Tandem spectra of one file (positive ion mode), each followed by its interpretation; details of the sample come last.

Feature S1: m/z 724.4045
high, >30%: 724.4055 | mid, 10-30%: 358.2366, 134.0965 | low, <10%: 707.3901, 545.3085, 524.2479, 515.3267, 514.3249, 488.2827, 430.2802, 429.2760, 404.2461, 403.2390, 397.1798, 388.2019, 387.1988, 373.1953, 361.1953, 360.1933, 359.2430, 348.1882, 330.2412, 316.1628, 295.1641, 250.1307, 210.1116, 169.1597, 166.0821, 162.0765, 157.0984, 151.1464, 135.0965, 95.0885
Low-mass fragments fit 169.1597 C11H21O+, 134.0965 C9H12N+. It comes off at 4.6 min.

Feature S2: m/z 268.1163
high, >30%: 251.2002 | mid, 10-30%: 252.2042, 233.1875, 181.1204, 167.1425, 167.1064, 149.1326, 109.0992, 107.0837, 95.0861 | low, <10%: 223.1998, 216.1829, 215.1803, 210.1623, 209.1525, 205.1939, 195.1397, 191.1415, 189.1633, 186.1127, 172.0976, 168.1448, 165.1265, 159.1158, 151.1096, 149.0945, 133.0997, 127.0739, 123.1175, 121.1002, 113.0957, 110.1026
Low-mass fragments fit 95.0861 C7H11+. It comes off at 4.7 min.

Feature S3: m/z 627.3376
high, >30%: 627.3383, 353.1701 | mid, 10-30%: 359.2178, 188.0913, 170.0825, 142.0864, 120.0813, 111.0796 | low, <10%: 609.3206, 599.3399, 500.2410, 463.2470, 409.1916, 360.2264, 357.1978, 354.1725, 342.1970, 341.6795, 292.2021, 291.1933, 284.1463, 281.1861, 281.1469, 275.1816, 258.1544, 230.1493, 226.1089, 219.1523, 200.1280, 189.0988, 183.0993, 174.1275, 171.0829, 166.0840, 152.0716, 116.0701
C33H47N4O8+; most likely C33H46N4O8 as [M+H]+. No structure assigned. It comes off at 4.8 min.
Fragment ions: m/z 627.3383 precursor; m/z 599.3399 C32H47N4O7+ loss of CO; m/z 360.2264 C20H30N3O3+; m/z 359.2178 C17H31N2O6+; m/z 353.1701 C17H25N2O6+; m/z 342.1970 C23H24N3+; m/z 292.2021 C16H26N3O2+; m/z 281.1861 C15H25N2O3+; m/z 230.1493 C10H20N3O3+; m/z 200.1280 C10H18NO3+; m/z 189.0988 C6H13N4O3+; m/z 188.0913 C8H14NO4+; m/z 174.1275 C12H16N+; m/z 142.0864 C7H12NO2+; m/z 120.0813 C8H10N+; m/z 116.0701 C5H10NO2+; m/z 111.0796 C7H11O+

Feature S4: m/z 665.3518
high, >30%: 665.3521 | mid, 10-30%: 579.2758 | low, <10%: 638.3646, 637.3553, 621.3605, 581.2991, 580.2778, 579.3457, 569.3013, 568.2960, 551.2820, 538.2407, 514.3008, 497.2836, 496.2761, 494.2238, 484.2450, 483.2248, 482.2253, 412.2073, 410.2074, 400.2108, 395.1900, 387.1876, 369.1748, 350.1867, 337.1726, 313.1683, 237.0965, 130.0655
Precursor loses CO to 637.3553, CO2 to 621.3605. Low-mass fragments fit 130.0655 C9H8N+. It comes off at 4.8 min.

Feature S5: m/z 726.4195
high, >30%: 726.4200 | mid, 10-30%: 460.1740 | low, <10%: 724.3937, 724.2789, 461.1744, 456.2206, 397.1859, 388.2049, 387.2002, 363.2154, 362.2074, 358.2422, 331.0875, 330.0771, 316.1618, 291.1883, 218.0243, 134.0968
Tentatively Carmabin A, C#CCCCCC(C)CC(C)C(=O)N(C)C(Cc1ccccc1)C(=O)NC(C)C(=O)N(C)C(C)C(=O)N(C)C(Cc1ccc(OC)cc1)C(N)=O or a related isomer (C40H57N5O6, [M+Na]+). It comes off at 5.0 min.
Chance of each structure for C40H57N5O6 [M+Na]+: Carmabin A, C#CCCCCC(C)CC(C)C(=O)N(C)C(Cc1ccccc1)C(=O)NC(C)C(=O)N(C)C(C)C(=O)N(C)C(Cc1ccc(OC)cc1)C(N)=O (56%); other (44%)
Fragment ions: m/z 726.4200 precursor; m/z 456.2206 C21H31N5NaO5+; m/z 134.0968 C9H12N+

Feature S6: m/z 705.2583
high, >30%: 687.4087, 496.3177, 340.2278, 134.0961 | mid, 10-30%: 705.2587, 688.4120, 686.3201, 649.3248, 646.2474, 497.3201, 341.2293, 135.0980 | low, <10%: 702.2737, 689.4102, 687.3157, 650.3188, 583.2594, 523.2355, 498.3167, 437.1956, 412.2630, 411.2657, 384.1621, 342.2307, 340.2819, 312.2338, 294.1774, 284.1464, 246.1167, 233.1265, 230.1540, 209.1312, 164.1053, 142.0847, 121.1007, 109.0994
Low-mass fragments fit 134.0961 C9H12N+, 121.1007 C9H13+. It comes off at 5.0 min.

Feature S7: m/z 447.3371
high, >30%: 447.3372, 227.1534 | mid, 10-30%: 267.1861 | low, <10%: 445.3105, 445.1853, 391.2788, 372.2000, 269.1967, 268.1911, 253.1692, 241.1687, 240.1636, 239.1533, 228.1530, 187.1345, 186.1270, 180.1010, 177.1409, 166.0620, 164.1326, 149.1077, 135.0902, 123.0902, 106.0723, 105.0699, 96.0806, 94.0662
Low-mass fragments fit 105.0699 C8H9+, 96.0806 C6H10N+. It comes off at 5.0 min.

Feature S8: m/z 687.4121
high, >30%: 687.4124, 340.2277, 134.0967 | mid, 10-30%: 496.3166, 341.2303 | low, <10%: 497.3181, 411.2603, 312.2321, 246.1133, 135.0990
C40H55N4O6+; most likely C40H54N4O6 as [M+H]+. No structure assigned. Likely class: Carboxylic acids and derivatives. It comes off at 5.0 min.
Fragment ions: m/z 687.4124 precursor; m/z 496.3166 C29H42N3O4+; m/z 411.2603 C20H35N4O5+; m/z 340.2277 C22H30NO2+; m/z 312.2321 C21H30NO+; m/z 246.1133 C14H16NO3+; m/z 134.0967 C9H12N+

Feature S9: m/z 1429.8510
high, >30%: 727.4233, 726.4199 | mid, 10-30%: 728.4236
The ion is C80H114N10NaO12+. Another ion of the same compound would help confirm this. Some main peaks are unassigned, so the spectrum may be mixed. It comes off at 5.0 min.

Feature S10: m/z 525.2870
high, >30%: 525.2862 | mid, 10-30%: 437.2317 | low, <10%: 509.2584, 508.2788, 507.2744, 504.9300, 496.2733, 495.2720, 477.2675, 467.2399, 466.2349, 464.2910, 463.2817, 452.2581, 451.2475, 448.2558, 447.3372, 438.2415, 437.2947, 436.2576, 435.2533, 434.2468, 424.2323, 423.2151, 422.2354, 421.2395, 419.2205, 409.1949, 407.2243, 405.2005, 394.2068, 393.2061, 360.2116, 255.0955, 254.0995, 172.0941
Precursor loses H2O to 507.2744. Formula candidates: C32H37N4O3+ 0.17. It comes off at 5.2 min.

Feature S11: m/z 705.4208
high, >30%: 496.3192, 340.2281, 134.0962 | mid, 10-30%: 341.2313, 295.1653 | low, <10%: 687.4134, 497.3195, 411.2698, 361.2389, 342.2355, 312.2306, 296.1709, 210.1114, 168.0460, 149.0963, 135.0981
C40H57N4O7+; most likely C40H56N4O7 as [M+H]+. No structure assigned. Likely class: Carboxylic acids and derivatives. It comes off at 5.6 min.
Chance of each structure for C40H56N4O7 [M+H]+: C#CCCCCC(C)CC(C)C(=O)N(C)C(Cc1ccccc1)C(=O)NC(C)C(=O)N(C)C(C)C(=O)N(C)C(Cc1ccc(OC)cc1)C(=O)O (in silico) (7%); C#CCCCCC(C)CC(C)C(=O)N(C)C(Cc1ccccc1)C(=O)NC(C)C(=O)N(C)C(C)C(=O)N(C)C(Cc1ccc(O)cc1)C(=O)OC (in silico) (5%); other (88%)
Fragment ions: m/z 687.4134 C40H55N4O6+ loss of H2O; m/z 411.2698 C30H35O+; m/z 340.2281 C22H30NO2+; m/z 295.1653 C15H23N2O4+; m/z 210.1114 C11H16NO3+; m/z 149.0963 C10H13O+; m/z 134.0962 C9H12N+

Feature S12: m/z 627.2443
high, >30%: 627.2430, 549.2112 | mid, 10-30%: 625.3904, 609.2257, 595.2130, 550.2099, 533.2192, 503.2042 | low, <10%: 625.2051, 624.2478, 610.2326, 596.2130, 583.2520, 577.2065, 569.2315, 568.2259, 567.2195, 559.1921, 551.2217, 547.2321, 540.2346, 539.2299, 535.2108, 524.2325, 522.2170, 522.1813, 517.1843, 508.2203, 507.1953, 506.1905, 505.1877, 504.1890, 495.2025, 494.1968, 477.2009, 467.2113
Precursor loses CO2 to 583.2520, C2H4O2 to 567.2195, C5H8O4 to 495.2025. It comes off at 5.6 min.

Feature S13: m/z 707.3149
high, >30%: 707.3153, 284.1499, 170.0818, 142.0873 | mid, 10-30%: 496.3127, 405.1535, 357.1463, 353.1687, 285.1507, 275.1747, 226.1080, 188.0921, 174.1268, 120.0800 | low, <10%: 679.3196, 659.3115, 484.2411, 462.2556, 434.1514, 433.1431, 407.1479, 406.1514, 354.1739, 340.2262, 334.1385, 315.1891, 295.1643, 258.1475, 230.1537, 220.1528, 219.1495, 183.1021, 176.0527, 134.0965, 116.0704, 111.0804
Precursor loses CH4S to 659.3115. Low-mass fragments fit 170.0818 C8H12NO3+, 134.0965 C9H12N+, 120.0800 C8H10N+, 116.0704 C5H10NO2+. It comes off at 5.7 min.

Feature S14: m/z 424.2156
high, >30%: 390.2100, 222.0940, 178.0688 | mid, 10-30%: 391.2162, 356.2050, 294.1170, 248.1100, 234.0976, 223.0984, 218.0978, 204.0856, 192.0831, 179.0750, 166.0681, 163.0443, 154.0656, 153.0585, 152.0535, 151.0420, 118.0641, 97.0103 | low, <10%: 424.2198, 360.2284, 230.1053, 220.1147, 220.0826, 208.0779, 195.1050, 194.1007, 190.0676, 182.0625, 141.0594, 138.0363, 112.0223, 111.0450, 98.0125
Formula candidates: C22H34NO5S+ 0.57. The first would be C22H33NO5S as [M+H]+. Under C22H34NO5S+: main product ions: 294.1170 C15H20NO3S+, 248.1100 C14H18NOS+, 222.0940 C12H16NOS+, 220.1147 C13H18NS+, 218.0978 C16H12N+, 208.0779 C11H14NOS+, 204.0856 C8H14NO5+, 195.1050 C8H19O3S+, 194.1007 C11H16NS+, 192.0831 C11H14NS+, 190.0676 C11H12NS+, 182.0625 C9H12NOS+, 178.0688 C10H12NS+, 166.0681 C9H12NS+, 154.0656 C11H8N+, 153.0585 C5H13O3S+, 152.0535 C8H10NS+, 151.0420 C5H11O3S+, 138.0363 C7H8NS+, 118.0641 C8H8N+, 112.0223 C5H6NS+, 111.0450 C6H7O2+, 97.0103 C5H5S+. It comes off at 5.8 min.

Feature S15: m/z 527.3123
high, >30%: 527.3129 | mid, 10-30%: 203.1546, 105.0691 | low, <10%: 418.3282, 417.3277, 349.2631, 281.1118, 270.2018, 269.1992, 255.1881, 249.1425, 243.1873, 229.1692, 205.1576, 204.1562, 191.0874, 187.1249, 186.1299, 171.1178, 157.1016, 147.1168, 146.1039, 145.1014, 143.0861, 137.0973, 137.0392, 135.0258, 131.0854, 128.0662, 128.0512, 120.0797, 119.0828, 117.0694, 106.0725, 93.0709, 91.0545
Low-mass fragments fit 171.1178 C13H15+, 157.1016 C12H13+, 147.1168 C11H15+, 145.1014 C11H13+, 143.0861 C11H11+, 131.0854 C10H11+, 117.0694 C9H9+, 93.0709 C7H9+, 91.0545 C7H7+. It comes off at 6.1 min.

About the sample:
Organism: Cyanobacteria
Mass spectrometer: maXis
Study: Cyanobacteria Plate 32 33 34
MassIVE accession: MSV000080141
